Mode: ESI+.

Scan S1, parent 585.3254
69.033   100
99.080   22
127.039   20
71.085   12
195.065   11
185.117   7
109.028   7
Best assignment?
Formula candidates: C30H49O11+, score 0.84. If C30H49O11+: assigned ions: 195.065 C10H11O4+, 185.117 C10H17O3+, 127.039 C6H7O3+, 109.028 C6H5O2+, 99.080 C6H11O+, 71.085 C5H11+, 69.033 C4H5O+. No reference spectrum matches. Eluted at 502 s.

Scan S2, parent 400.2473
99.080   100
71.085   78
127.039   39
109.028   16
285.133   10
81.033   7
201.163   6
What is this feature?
The ion is C24H34NO4+. A better scan would help confirm this. Eluted at 501 s.
Assigned peaks: 201.163 = C15H21+; 127.039 = C6H7O3+; 109.028 = C6H5O2+; 99.080 = C6H11O+; 81.033 = C5H5O+; 71.085 = C5H11+

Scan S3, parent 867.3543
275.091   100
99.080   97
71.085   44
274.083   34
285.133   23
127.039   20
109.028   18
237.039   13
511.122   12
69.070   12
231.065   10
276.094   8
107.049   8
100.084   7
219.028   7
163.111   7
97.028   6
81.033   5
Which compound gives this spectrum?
Low-mass fragments fit 163.111 C11H15O+, 127.039 C6H7O3+, 109.028 C6H5O2+, 107.049 C7H7O+, 99.080 C6H11O+, 97.028 C5H5O2+, 81.033 C5H5O+, 71.085 C5H11+, 69.070 C5H9+. No confident formula. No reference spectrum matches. Eluted at 499 s.

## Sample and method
Organism or sample type: Alternaria
MS platform: Q Exactive
Extract: ethyl acetate
Material: fungal culture extract
Time: 3 weeks
Method: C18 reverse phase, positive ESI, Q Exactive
Data set: Chemical and Genetic Fungal Diversity
Repository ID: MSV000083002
